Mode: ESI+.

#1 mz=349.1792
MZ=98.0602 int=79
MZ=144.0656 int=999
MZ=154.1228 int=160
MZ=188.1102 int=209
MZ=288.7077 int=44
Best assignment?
Ranked ion formulas (unconfirmed): C15H29N2O5S+, score 0.66. The first would be C15H28N2O5S as [M+H]+. If C15H29N2O5S+: fragments: 188.1102 C9H18NOS+, 154.1228 C9H16NO+, 144.0656 C6H10NO3+, 98.0602 C5H8NO+. RT 262 s.

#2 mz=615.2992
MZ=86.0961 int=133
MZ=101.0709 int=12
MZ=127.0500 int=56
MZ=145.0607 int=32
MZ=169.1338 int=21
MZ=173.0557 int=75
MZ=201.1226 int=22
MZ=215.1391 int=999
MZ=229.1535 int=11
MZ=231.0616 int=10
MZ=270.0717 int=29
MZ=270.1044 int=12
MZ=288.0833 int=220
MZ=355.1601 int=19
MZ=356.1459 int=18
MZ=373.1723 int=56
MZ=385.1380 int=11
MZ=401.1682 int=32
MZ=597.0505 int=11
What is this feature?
Low-mass fragments fit 173.0557 C6H9N2O4+, 127.0500 C5H7N2O2+, 86.0961 C5H12N+. RT 232 s.

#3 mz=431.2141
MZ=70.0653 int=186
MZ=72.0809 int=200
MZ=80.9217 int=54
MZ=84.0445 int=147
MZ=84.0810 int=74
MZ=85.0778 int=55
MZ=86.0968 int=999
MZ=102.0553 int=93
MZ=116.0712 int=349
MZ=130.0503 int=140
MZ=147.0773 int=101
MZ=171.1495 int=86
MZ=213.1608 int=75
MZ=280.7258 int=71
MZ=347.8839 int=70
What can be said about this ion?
Low-mass fragments fit 171.1495 C9H19N2O+, 102.0553 C4H8NO2+, 86.0968 C5H12N+, 84.0810 C5H10N+, 84.0445 C4H6NO+, 72.0809 C4H10N+, 70.0653 C4H8N+. Possible markers: 86.0968 (leucine or isoleucine immonium), 70.0653 (proline immonium). RT 183 s.

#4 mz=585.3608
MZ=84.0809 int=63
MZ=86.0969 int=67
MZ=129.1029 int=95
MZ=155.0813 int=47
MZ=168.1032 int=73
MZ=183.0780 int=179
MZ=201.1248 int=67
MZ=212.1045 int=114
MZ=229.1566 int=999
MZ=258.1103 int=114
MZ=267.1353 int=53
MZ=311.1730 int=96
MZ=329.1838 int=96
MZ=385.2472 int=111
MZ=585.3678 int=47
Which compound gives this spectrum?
Tentative composition C27H49N6O8+. Another ion of the same compound would help confirm this. RT 233 s.
Peaks: 267.1353: C14H15N6+ | 229.1566: C14H19N3+• | 183.0780: C11H9N3+• | 155.0813: C7H11N2O2+ | 129.1029: C6H13N2O+ | 86.0969: C5H12N+ | 84.0809: C5H10N+

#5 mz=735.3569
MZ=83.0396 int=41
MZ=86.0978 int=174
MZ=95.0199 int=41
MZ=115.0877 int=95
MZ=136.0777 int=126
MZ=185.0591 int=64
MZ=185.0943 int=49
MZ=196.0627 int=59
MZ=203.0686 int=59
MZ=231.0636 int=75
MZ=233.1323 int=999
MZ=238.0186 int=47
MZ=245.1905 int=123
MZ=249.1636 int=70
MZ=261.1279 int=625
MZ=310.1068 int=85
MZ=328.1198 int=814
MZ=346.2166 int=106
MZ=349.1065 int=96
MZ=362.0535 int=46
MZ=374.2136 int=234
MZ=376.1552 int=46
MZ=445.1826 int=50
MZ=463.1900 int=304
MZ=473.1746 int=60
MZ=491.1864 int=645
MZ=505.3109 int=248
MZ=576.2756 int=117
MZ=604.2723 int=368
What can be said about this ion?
Tentative composition C34H51N6O12+. RT 286 s.
Peaks: 604.2723: C29H40N4O10+• | 576.2756: C25H42N3O12+ (loss of C9H9N3) | 505.3109: C24H45N2O9+ | 463.1900: C17H29N5O10+• | 374.2136: C13H32N3O9+ | 349.1065: C21H17O5+ | 346.2166: C24H28NO+ | 310.1068: C18H16NO4+ | 261.1279: C19H17O+ | 249.1636: C19H21+ | 245.1905: C17H25O+ | 238.0186: C6H8NO9+ | 233.1323: C18H17+ | 185.0591: C12H9O2+

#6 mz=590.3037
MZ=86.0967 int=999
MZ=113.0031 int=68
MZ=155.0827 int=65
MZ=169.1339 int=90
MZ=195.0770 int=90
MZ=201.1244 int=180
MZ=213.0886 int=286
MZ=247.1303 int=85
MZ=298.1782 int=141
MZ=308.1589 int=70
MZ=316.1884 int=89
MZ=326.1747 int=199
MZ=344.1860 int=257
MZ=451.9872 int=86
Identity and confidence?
Low-mass fragments fit 169.1339 C9H17N2O+, 86.0967 C5H12N+. Possible markers: 86.0967 (leucine or isoleucine immonium). RT 279 s.

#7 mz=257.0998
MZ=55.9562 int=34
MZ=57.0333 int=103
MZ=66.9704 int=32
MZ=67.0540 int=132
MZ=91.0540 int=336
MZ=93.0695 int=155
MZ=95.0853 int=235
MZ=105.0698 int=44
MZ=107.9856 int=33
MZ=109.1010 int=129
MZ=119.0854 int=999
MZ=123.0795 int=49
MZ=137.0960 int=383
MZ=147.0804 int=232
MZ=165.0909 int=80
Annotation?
Ranked ion formulas (unconfirmed): C16H17OS+, score 0.67; C10H18NaO6+, score 0.32. If C16H17OS+: fragment formulas: 147.0804 C10H11O+, 137.0960 C9H13O+, 123.0795 C8H11O+, 119.0854 C9H11+, 109.1010 C8H13+, 105.0698 C8H9+, 95.0853 C7H11+, 93.0695 C7H9+, 91.0540 C7H7+, 67.0540 C5H7+, 57.0333 C3H5O+. RT 195 s.

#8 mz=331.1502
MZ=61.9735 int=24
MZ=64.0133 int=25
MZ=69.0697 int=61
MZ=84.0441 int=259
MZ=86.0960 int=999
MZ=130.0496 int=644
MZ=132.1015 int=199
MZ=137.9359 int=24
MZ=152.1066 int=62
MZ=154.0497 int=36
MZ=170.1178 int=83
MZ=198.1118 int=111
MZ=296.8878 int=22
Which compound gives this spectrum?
Likely formula C14H22N2O7 ([M+H]+, ion C14H23N2O7+). RT 252 s.
Peaks: 198.1118: C10H16NO3+ (loss of C4H7NO4) | 170.1178: C9H16NO2+ (loss of C5H7NO5) | 152.1066: C9H14NO+ (loss of C5H9NO6) | 132.1015: C6H14NO2+ (loss of C8H9NO5) | 130.0496: C5H8NO3+ | 86.0960: C5H12N+ | 84.0441: C4H6NO+ | 69.0697: C5H9+

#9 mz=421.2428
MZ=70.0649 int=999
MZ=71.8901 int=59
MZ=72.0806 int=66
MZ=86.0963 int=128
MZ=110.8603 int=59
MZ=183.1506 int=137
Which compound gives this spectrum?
Tentative composition C19H34N4NaO5+. Another ion of the same compound would help confirm this. RT 214 s.
Peaks: 86.0963: C5H12N+ | 72.0806: C4H10N+ | 70.0649: C4H8N+

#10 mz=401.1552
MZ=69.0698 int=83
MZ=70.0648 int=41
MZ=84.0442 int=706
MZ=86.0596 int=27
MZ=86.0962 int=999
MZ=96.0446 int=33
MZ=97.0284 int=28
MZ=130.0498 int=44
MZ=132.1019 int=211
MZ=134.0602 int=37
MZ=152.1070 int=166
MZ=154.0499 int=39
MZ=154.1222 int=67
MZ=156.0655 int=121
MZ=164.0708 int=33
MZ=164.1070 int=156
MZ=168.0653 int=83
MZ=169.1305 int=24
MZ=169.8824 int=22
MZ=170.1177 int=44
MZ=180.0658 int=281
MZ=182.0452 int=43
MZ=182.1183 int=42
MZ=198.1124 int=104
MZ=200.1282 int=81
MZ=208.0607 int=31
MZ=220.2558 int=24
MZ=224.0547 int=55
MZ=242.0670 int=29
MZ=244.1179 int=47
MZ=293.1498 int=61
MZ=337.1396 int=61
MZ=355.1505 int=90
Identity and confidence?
Tentative composition C17H25N2O9+. RT 208 s.
Peaks: 355.1505: C16H23N2O7+ (loss of CH2O2) | 337.1396: C16H21N2O6+ (loss of CH2O2 + H2O) | 293.1498: C15H21N2O4+ (loss of C2H4O5) | 244.1179: C11H18NO5+ (loss of C6H7NO4) | 224.0547: C10H10NO5+ (loss of C7H15NO4) | 200.1282: C10H18NO3+ | 198.1124: C10H16NO3+ | 182.1183: C10H16NO2+ | 182.0452: C8H8NO4+ | 180.0658: C9H10NO3+ | 170.1177: C9H16NO2+ | 168.0653: C8H10NO3+ | 164.1070: C10H14NO+ | 156.0655: C7H10NO3+ | 154.1222: C9H16NO+ | 152.1070: C9H14NO+ | 132.1019: C6H14NO2+ | 130.0498: C5H8NO3+ | 86.0962: C5H12N+ | 84.0442: C4H6NO+ | 70.0648: C4H8N+ | 69.0698: C5H9+

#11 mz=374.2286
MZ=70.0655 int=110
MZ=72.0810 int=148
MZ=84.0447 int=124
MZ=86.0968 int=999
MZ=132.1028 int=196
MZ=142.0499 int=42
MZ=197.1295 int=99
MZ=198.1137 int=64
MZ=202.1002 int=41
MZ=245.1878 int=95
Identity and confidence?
Tentatively CC(C)CC(NC(=O)C(CC(C)C)NC(=O)CCC(N)C(=O)O)C(=O)O or a related isomer (C17H31N3O6, [M+H]+). RT 261 s.
Structure candidates for C17H31N3O6 [M+H]+, most likely first: CC(C)CC(NC(=O)C(CC(C)C)NC(=O)CCC(N)C(=O)O)C(=O)O, p=0.41 | CCCCC(NC(=O)C(CC(C)C)NC(=O)CCC(N)C(=O)O)C(=O)O, p=0.04 | other, p=0.55
Peaks: 142.0499: C6H8NO3+ | 86.0968: C5H12N+ | 84.0447: C4H6NO+ | 72.0810: C4H10N+ | 70.0655: C4H8N+

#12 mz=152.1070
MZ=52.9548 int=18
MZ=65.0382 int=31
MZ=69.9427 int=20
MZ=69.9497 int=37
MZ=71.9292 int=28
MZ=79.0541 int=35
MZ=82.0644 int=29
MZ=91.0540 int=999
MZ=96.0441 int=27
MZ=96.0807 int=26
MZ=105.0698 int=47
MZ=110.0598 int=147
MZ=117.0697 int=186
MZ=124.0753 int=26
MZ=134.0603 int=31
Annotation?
Tentatively Phenylalaninol, NC(CO)Cc1ccccc1 or a related isomer (C9H13NO, [M+H]+). RT 241 s.
Structure candidates for C9H13NO [M+H]+, most likely first: Phenylalaninol, NC(CO)Cc1ccccc1, p=0.43 | other, p=0.57
Peaks: 117.0697: C9H9+ (loss of H2O + NH3) | 110.0598: C6H8NO+ (loss of C3H6) | 105.0698: C8H9+ (loss of CH5NO) | 91.0540: C7H7+ (loss of C2H7NO)

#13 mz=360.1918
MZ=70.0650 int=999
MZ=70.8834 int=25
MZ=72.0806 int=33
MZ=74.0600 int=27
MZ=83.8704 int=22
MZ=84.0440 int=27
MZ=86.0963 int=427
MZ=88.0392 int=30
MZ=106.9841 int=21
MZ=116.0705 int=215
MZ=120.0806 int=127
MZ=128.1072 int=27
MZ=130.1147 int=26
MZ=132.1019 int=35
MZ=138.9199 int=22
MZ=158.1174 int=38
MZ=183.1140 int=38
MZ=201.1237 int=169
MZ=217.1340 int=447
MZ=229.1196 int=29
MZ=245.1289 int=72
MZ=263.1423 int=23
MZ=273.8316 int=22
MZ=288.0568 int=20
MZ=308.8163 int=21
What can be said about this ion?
[M+H]+ of C19H25N3O4; probably Pro-Phe-Pro, O=C(NC(Cc1ccccc1)C(=O)N1CCCC1C(=O)O)C1CCCN1 or a near isomer. RT 237 s.
Structure candidates for C19H25N3O4 [M+H]+, most likely first: Pro-Phe-Pro, O=C(NC(Cc1ccccc1)C(=O)N1CCCC1C(=O)O)C1CCCN1, p=0.73 | Phe-Pro-Pro, NC(Cc1ccccc1)C(=O)N1CCCC1C(=O)N1CCCC1C(=O)O, p=0.05 | other, p=0.22
Peaks: 245.1289: C14H17N2O2+ (loss of C5H9NO2) | 217.1340: C13H17N2O+ (loss of C6H9NO3) | 201.1237: C9H17N2O3+ (loss of C10H9NO) | 120.0806: C8H10N+ | 116.0705: C5H10NO2+ | 86.0963: C5H12N+ | 70.0650: C4H8N+

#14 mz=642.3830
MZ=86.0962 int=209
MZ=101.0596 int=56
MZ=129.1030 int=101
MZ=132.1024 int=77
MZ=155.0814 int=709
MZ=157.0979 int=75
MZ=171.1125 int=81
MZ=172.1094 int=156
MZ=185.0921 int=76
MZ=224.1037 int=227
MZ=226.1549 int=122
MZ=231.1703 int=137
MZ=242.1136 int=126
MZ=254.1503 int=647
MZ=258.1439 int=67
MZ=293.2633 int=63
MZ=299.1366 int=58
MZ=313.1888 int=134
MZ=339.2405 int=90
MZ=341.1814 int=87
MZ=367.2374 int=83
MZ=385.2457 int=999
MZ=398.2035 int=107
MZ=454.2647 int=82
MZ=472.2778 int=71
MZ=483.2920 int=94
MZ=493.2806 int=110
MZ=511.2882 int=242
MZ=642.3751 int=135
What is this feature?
Low-mass fragments fit 171.1125 C8H15N2O2+, 155.0814 C7H11N2O2+, 101.0596 C5H9O2+, 86.0962 C5H12N+. Possible markers: 86.0962 (leucine or isoleucine immonium). RT 245 s.

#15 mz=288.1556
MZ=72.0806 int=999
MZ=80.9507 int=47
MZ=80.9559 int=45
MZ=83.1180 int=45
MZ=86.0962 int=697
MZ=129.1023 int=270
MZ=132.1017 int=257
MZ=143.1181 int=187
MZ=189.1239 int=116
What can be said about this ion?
Likely formula C12H21N3O5 ([M+H]+, ion C12H22N3O5+). RT 194 s.
Peaks: 189.1239: C8H17N2O3+ (loss of C4H5NO2) | 143.1181: C7H15N2O+ (loss of C5H7NO4) | 132.1017: C6H14NO2+ (loss of C6H8N2O3) | 129.1023: C6H13N2O+ (loss of C6H9NO4) | 86.0962: C5H12N+ | 72.0806: C4H10N+

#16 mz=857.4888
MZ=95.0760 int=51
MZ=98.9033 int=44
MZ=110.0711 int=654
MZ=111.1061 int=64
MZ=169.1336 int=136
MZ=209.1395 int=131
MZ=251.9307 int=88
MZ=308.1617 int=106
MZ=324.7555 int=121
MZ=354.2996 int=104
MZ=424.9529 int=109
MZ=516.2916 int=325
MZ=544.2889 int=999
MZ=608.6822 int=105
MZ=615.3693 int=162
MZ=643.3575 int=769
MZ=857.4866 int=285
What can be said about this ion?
Low-mass fragments fit 169.1336 C9H17N2O+, 110.0711 C5H8N3+. Possible markers: 110.0711 (histidine immonium). RT 286 s.

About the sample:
Organism: Amycolatopsis japonicum
Acquired on: Orbitrap ID-X
Preparation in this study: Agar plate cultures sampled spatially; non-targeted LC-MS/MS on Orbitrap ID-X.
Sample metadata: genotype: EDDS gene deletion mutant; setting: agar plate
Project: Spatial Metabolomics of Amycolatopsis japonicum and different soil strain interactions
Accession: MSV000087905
